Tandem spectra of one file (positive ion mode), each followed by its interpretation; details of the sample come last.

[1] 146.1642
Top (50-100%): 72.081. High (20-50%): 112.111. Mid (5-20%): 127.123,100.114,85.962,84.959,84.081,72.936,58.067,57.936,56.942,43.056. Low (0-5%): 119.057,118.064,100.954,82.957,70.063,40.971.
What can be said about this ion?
By mass alone: 72.081 C4H10N+. No formula scored well. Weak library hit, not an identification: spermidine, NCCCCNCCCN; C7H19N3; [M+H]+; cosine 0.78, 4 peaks.

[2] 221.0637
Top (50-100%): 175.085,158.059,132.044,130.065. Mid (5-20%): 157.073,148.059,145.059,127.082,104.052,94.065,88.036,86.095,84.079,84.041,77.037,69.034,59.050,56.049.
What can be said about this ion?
By mass alone: 69.034 C4H5O+, 59.050 C3H7O+, 56.049 C3H6N+. No formula scored well. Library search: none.

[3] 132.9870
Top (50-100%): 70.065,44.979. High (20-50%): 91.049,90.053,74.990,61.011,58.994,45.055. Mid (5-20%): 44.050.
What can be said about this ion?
No formula scored well. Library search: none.

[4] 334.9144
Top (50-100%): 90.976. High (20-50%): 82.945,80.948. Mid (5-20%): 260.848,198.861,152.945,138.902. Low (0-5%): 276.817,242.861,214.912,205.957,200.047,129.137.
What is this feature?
Reads as inorganic or metal-containing ion. Estimated probability 0.80.

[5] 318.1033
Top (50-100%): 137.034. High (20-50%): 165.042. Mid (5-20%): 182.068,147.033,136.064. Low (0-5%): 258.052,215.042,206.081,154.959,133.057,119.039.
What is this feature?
Ranked ion formulas (unconfirmed): C13H21ClN3O2S+ 0.21. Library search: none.

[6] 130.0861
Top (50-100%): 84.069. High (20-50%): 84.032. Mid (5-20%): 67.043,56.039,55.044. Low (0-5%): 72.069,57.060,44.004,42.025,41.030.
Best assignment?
Ion formula C6H12NO2+; adduct and structure open. Much of the strong signal is not assigned to this ion.

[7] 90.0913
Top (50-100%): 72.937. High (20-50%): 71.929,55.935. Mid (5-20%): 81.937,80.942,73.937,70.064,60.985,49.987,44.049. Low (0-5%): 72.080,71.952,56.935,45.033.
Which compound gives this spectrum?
Ion formula C4H12NO+; adduct and structure open. Much of the strong signal is not assigned to this ion.

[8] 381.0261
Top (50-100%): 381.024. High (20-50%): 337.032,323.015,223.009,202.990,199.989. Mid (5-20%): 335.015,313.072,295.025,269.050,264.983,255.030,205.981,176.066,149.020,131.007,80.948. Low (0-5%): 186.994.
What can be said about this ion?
Mass differences fit C3H2O3 to 295.025. Tentative composition C14H10ClF4N2O4+. Estimated probability 0.61.
Candidates for C14H9ClF4N2O4 [M+H]+, with the chance of each: flufenpyr, Cc1c(C(F)(F)F)cnn(-c2cc(OCC(=O)O)c(Cl)cc2F)c1=O (0.38) | something else (0.62)

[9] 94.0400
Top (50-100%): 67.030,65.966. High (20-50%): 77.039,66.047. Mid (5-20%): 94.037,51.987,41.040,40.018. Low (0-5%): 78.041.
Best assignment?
Mass differences fit HCN to 67.030. By mass alone: 77.039 C6H5+, 67.030 C3H3N2+, 40.018 C2H2N+. No formula scored well. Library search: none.

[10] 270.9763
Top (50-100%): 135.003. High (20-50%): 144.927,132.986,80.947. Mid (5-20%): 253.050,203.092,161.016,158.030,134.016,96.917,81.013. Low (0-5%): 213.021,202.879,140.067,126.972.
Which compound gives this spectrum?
Ranked ion formulas (unconfirmed): C10H8ClN2OS2+ 0.11. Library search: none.

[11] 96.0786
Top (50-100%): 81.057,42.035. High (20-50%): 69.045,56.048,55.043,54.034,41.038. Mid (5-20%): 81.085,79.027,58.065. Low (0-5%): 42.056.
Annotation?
By mass alone: 58.065 C3H8N+, 56.048 C3H6N+, 41.038 C3H5+. No formula scored well. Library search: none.

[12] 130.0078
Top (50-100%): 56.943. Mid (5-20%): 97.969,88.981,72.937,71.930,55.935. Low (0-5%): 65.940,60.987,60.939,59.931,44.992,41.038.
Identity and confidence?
Reads as inorganic or metal-containing ion. Estimated probability 0.80.

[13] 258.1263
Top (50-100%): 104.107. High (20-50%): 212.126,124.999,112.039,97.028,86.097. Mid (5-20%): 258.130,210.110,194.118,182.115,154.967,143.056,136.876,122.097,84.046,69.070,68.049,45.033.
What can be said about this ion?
By mass alone: 112.039 C5H6NO2+, 104.107 C5H14NO+, 86.097 C5H12N+. No formula scored well. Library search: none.

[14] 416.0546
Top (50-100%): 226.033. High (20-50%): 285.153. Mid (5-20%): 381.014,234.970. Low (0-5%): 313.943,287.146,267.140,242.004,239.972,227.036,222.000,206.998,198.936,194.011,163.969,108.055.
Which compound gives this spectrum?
Ranked ion formulas (unconfirmed): C18H14N3O7S+ 0.13. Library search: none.

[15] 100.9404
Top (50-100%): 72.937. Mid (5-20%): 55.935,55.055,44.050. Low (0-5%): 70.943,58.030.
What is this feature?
Reads as inorganic or metal-containing ion. Estimated probability 0.80.

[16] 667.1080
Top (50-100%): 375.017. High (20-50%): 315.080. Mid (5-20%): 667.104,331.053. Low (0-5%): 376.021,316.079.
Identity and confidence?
Ranked ion formulas (unconfirmed): C35H23O14+ 0.26; C28H27O19+ 0.10. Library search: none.

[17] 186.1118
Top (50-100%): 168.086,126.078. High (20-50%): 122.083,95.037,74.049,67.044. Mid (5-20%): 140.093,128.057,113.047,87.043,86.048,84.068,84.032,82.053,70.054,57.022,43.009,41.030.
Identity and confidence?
Tentative composition C9H16NO3+. Much of the strong signal is not assigned to this ion.

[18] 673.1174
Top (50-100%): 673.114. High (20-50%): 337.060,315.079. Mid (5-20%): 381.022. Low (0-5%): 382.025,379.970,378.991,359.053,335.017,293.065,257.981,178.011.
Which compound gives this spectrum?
The ion at 337.060 would be the monomer if this is a proton-bound dimer. Ranked ion formulas (unconfirmed): C34H25O15+ 0.36. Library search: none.

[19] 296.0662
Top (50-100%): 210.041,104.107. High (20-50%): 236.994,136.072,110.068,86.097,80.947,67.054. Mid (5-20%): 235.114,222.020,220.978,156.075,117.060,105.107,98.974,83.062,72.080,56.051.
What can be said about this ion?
Mass differences fit C3H9N to 236.994. Tentative composition C8H20KNO6P+. Another ion of the same compound would help confirm this.

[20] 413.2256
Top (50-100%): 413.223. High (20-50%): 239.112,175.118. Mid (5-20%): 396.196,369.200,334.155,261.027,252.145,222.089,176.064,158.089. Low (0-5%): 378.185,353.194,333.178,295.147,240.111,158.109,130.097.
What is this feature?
Tentative composition C16H29N8O5+. Estimated probability 0.57.
Candidates for C16H28N8O5 [M+H]+, with the chance of each: threonylhistidylarginine, CC(O)C(N)C(=O)NC(Cc1cnc[nH]1)C(=O)NC(CCCN=C(N)N)C(=O)O (0.20) | CC(O)C(NC(=O)C(N)Cc1cnc[nH]1)C(=O)NC(CCCN=C(N)N)C(=O)O (0.12) | something else (0.68)

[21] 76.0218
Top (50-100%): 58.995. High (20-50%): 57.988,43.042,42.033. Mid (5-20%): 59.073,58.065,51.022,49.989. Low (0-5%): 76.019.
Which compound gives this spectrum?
Mass differences fit NH3 to 58.995, H2S to 42.033. [M+H]+ of C2H5NS; best candidate, uncertain: Thioacetamide, CC(=N)S. Estimated probability 0.57.
Candidates for C2H5NS [M+H]+, with the chance of each: Thioacetamide, CC(=N)S (0.57) | 2-aminoethenethiol, NC=CS (0.12) | something else (0.31)

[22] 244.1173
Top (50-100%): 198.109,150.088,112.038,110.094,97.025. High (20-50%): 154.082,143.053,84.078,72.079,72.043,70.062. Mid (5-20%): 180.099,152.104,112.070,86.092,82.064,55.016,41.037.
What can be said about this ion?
Mass differences fit C6H10O5 to 82.064, C8H13NO5 to 41.037. No formula scored well. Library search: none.

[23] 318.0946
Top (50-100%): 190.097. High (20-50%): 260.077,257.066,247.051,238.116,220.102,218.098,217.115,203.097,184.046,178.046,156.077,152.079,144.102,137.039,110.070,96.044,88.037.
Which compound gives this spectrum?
No formula scored well. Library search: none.

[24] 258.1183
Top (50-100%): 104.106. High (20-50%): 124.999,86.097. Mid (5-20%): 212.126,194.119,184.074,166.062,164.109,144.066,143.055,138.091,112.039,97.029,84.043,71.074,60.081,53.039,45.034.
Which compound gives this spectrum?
By mass alone: 97.029 C5H5O2+, 86.097 C5H12N+, 60.081 C3H10N+. No formula scored well. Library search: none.

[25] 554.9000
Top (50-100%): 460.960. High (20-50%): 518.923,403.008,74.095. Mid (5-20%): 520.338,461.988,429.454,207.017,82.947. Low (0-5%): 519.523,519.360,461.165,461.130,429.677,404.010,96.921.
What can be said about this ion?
Mass differences fit HCl to 518.923. By mass alone: 74.095 C4H12N+. No formula scored well. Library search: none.

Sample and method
Species: Homo sapiens
Instrument: 6545 Q-TOF LC/MS
Data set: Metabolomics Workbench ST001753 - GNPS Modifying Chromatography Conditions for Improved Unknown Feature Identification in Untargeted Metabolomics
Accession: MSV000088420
